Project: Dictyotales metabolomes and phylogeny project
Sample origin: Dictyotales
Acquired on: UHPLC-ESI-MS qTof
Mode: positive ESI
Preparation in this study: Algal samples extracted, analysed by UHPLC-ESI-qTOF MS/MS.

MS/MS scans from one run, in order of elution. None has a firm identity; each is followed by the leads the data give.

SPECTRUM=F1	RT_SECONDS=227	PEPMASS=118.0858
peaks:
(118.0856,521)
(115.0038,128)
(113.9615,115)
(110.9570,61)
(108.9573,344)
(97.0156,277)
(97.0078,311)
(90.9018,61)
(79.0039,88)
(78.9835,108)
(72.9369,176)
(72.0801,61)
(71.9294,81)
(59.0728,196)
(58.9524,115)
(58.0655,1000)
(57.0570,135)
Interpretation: The ion is C5H12NO2+.

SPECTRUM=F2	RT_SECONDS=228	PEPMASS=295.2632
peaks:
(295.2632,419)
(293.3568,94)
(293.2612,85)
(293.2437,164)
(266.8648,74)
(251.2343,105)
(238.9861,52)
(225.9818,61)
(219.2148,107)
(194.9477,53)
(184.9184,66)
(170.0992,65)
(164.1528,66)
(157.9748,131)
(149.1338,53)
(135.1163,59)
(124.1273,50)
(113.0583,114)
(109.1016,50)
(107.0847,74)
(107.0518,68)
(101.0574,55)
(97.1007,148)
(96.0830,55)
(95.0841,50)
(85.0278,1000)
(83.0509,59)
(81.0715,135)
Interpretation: Ion C19H35O2+, likely [M+H]+ of C19H34O2; structure open. Confidence 0.70.
Peak assignments: 85.0278 = C4H5O2+; 97.1007 = C7H13+; 107.0847 = C8H11+; 109.1016 = C8H13+; 135.1163 = C10H15+; 295.2632 = precursor

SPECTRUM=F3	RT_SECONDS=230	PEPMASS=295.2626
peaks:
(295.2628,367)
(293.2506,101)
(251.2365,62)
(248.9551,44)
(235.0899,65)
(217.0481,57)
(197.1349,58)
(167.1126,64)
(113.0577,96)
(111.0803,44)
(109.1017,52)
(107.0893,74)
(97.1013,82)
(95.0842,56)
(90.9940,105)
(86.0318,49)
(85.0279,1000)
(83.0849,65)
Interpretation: Ion formula probably C19H35O2+. Confidence 0.83.
Peak assignments: 83.0849 = C6H11+; 85.0279 = C4H5O2+; 97.1013 = C7H13+; 109.1017 = C8H13+; 111.0803 = C7H11O+; 251.2365 = C17H31O+ (loss of C2H4O); 295.2628 = precursor

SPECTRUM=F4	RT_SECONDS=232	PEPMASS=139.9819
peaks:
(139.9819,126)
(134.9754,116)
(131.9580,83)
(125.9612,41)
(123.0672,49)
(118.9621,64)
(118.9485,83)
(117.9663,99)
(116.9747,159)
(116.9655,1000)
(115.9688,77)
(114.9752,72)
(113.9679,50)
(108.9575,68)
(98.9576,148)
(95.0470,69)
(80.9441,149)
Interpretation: Reads as inorganic or metal-containing ion. Confidence 0.65.

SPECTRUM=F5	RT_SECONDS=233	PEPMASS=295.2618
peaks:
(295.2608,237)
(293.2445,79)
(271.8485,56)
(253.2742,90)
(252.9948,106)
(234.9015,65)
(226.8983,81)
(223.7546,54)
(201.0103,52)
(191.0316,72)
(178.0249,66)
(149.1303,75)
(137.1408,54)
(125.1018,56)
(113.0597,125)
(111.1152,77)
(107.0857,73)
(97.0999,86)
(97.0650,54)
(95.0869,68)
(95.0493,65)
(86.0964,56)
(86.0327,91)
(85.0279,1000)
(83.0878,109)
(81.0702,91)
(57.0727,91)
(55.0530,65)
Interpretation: Ion formula probably C19H35O2+. Confidence 0.75.
Chance of each structure for C19H34O2 [M+H]+: 6-methyl-2-tridecyl-2,3-dihydropyran-4-one, CCCCCCCCCCCCCC1CC(=O)C=C(C)O1 14%; CC(=CCO)CCC1C(O)CCC2C(C)(C)CCCC12C 3%; not listed 83%
Peak assignments: 81.0702 = C6H9+; 85.0279 = C4H5O2+; 95.0493 = C6H7O+; 97.0650 = C6H9O+; 107.0857 = C8H11+; 113.0597 = C6H9O2+

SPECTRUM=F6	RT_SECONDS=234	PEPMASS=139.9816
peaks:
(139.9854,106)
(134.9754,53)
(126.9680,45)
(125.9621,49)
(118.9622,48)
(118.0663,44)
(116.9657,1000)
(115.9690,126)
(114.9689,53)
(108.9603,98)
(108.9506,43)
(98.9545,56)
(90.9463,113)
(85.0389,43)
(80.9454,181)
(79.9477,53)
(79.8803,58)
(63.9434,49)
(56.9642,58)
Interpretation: Reads as inorganic or metal-containing ion. Confidence 0.65.

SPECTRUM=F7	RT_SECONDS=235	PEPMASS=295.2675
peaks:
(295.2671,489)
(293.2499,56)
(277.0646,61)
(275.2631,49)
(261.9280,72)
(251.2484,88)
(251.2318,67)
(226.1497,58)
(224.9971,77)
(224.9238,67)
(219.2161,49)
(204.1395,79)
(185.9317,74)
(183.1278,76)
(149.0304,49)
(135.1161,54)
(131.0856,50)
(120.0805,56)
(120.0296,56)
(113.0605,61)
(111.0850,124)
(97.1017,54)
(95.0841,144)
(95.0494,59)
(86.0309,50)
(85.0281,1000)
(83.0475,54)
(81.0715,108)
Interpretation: Fragments with one fitting formula: 95.0494 C6H7O+, 85.0281 C4H5O2+.

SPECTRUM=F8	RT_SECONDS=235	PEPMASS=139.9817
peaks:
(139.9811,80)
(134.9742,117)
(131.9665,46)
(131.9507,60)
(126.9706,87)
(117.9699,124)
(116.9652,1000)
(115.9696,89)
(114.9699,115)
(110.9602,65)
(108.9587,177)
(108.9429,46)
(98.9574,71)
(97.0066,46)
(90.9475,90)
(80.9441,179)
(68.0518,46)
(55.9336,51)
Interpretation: Reads as inorganic or metal-containing ion. Confidence 0.65.

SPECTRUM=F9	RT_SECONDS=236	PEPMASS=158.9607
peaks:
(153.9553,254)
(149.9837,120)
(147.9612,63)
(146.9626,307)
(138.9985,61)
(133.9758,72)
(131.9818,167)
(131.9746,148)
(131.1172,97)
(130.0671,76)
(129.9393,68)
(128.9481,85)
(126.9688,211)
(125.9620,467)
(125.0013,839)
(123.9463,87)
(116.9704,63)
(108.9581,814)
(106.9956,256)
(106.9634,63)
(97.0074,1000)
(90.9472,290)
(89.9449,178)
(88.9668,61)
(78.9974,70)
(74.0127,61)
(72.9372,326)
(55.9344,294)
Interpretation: Reads as inorganic or metal-containing ion. Confidence 0.80.

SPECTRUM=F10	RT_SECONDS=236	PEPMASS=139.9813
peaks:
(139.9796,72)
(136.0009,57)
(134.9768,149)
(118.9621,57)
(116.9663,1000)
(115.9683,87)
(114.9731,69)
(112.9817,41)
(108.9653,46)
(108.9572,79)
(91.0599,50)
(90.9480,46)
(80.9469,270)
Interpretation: Reads as inorganic or metal-containing ion. Confidence 0.65.

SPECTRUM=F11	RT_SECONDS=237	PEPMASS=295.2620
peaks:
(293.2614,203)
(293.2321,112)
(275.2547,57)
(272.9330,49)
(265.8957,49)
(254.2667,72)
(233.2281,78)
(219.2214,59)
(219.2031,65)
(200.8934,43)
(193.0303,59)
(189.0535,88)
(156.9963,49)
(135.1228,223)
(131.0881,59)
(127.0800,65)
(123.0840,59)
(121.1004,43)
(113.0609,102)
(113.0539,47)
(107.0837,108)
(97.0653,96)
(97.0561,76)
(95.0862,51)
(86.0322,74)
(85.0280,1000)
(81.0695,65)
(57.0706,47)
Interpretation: Ion formula probably C19H35O2+. Confidence 0.82.
Peak assignments: 57.0706 = C4H9+; 81.0695 = C6H9+; 85.0280 = C4H5O2+; 95.0862 = C7H11+; 97.0653 = C6H9O+; 121.1004 = C9H13+

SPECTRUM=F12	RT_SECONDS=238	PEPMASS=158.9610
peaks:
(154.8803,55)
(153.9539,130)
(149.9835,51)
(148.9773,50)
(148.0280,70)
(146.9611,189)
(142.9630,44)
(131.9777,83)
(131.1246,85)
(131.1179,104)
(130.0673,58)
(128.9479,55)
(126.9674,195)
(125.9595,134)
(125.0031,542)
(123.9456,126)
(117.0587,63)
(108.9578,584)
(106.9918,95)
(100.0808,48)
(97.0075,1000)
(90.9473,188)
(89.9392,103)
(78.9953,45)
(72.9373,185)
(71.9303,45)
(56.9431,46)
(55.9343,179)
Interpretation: Reads as inorganic or metal-containing ion. Confidence 0.80.

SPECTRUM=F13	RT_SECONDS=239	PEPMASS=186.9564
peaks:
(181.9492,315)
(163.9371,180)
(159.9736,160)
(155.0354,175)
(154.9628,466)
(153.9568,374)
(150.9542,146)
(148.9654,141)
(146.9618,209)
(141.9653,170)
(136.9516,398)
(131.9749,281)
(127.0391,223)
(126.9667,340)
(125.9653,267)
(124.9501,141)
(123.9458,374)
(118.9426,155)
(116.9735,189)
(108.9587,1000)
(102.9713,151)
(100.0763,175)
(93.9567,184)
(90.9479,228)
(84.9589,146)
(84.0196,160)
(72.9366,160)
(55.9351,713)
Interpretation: Reads as inorganic or metal-containing ion. Confidence 0.80.

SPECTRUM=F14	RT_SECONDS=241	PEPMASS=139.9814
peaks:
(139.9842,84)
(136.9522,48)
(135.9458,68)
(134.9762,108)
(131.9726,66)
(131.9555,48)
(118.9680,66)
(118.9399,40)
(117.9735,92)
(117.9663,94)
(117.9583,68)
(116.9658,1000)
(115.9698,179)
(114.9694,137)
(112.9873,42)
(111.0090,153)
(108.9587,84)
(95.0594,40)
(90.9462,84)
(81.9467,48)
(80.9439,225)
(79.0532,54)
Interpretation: Reads as inorganic or metal-containing ion. Confidence 0.65.

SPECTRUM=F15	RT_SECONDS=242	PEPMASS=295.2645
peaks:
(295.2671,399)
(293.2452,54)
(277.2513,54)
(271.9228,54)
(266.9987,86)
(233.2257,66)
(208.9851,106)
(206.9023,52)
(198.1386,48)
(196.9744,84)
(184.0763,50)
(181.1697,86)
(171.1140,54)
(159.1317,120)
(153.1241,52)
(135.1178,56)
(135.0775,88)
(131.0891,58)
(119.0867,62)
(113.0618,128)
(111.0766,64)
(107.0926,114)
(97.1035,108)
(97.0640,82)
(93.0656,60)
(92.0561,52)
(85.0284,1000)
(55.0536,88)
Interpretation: Ion formula probably C19H35O2+. This scan alone may not settle the call. Confidence 0.90.
Peak assignments: 55.0536 = C4H7+; 85.0284 = C4H5O2+; 97.0640 = C6H9O+; 135.1178 = C10H15+; 233.2257 = C17H29+ (loss of C2H6O2); 277.2513 = C19H33O+ (loss of H2O)

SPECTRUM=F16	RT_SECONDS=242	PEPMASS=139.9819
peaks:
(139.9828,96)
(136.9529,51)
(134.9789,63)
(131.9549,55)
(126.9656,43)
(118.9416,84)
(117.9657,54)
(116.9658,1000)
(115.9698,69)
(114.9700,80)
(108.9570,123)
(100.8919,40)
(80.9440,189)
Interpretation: Reads as inorganic or metal-containing ion. Confidence 0.65.

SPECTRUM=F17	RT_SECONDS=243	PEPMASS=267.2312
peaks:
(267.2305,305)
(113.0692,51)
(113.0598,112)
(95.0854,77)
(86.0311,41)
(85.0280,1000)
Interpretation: Ion formula probably C17H31O2+. This scan alone may not settle the call. Confidence 0.85.
Chance of each structure for C17H30O2 [M+H]+: Hydroprene, CCOC(=O)C=C(C)C=CCC(C)CCCC(C)C 24%; not listed 76%
Peak assignments: 85.0280 = C4H5O2+; 95.0854 = C7H11+; 113.0598 = C6H9O2+; 267.2305 = precursor

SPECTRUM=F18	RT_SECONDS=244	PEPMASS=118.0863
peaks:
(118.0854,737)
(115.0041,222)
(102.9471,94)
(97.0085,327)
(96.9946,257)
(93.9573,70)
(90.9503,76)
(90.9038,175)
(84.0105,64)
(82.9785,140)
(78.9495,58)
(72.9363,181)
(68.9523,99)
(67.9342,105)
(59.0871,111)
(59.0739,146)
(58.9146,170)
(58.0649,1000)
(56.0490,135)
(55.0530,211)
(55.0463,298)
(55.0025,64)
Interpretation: The ion is C5H12NO2+.

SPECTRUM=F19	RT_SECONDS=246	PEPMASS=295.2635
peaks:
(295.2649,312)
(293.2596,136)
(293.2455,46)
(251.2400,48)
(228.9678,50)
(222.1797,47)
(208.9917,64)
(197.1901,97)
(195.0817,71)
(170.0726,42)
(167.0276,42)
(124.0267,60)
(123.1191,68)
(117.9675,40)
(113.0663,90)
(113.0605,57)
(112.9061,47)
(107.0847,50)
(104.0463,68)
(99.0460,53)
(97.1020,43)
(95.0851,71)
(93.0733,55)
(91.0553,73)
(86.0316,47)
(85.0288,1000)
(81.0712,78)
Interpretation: Ion formula probably C19H35O2+. Confidence 0.60.
Peak assignments: 85.0288 = C4H5O2+; 95.0851 = C7H11+; 97.1020 = C7H13+; 107.0847 = C8H11+; 113.0605 = C6H9O2+; 197.1901 = C13H25O+ (loss of C6H10O)
